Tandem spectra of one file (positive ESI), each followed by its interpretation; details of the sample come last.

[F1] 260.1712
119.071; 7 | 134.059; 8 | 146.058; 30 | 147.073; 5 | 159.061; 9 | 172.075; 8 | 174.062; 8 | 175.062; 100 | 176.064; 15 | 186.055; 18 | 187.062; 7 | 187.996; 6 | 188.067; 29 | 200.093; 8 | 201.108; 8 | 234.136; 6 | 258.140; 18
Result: Reads as calcium adduct ion (CaC15H26N+). This scan alone may not settle the call. (p = 0.68). tR 278 s.

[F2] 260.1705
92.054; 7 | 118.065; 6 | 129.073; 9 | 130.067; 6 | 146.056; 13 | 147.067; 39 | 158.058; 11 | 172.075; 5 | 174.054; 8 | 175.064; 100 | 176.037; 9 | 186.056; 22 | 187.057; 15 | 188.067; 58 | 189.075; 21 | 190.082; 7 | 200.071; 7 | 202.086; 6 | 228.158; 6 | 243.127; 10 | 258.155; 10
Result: Reads as calcium adduct ion (CaC15H26N+). This scan alone may not settle the call. (p = 0.71). tR 280 s.

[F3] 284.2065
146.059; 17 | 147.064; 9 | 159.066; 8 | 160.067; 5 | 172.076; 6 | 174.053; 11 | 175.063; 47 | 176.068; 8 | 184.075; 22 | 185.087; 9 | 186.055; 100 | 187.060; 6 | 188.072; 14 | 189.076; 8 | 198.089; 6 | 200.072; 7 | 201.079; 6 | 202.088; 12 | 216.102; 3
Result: Reads as calcium adduct ion (CaC13H30N3O+). (p = 0.91). tR 280 s.

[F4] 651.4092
95.094; 6 | 107.092; 6 | 129.055; 10 (C6H9O3+) | 135.116; 33 (C10H15+) | 136.119; 7 | 153.054; 11 (C8H9O3+) | 153.127; 100 (C10H17O+) | 154.129; 17 | 171.136; 77 (C10H19O2+) | 172.141; 25 | 189.148; 13 (C10H21O3+) | 201.072; 7 (C16H9+) | 208.755; 8 | 211.100; 7 | 239.099; 11 | 275.111; 9 (C12H19O7+) | 278.838; 6 | 293.131; 13 (C23H17+) | 299.263; 6 | 326.025; 6 | 335.228; 6 | 543.868; 6
Result: Ion formula probably C36H59O10+. This scan alone may not settle the call. (p = 0.73). tR 281 s.

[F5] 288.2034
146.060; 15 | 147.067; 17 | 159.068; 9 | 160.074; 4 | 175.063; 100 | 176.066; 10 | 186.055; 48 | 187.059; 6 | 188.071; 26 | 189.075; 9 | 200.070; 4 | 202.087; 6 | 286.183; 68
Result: Reads as calcium adduct ion (CaC17H30N+). (p = 0.56). tR 282 s.

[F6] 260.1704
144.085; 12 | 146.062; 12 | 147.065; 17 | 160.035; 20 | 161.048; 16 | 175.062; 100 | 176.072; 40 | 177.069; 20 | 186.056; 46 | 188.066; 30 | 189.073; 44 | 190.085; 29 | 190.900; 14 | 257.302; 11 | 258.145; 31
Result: Reads as calcium adduct ion (CaC15H26N+). This scan alone may not settle the call. (p = 0.68). tR 282 s.

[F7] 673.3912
85.032; 15 | 169.053; 16 | 173.004; 18 (C4H6NaO6+) | 179.145; 20 (C12H19O+) | 211.126; 52 | 288.190; 23 | 305.136; 22 | 315.107; 91 | 332.130; 18 | 343.163; 23 | 357.180; 30 | 358.179; 22 | 381.260; 100 | 382.265; 43 | 384.260; 18 | 392.135; 27 | 429.238; 18 | 503.245; 54 | 527.323; 52 | 528.312; 27 | 569.327; 16 | 611.889; 16
Result: Ion formula probably C36H58NaO10+. This ion alone may not settle the call. (p = 0.60). tR 282 s.

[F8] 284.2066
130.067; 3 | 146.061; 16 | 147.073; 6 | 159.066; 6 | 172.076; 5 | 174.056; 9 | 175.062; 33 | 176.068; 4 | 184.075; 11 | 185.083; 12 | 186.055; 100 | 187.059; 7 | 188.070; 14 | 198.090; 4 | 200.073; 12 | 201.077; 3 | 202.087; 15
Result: Reads as calcium adduct ion (CaC15H32O2+). This scan alone may not settle the call. (p = 0.66). tR 283 s.

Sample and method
Species: Pseudomonas aeruginosa
MS platform: microTOF LC
Sample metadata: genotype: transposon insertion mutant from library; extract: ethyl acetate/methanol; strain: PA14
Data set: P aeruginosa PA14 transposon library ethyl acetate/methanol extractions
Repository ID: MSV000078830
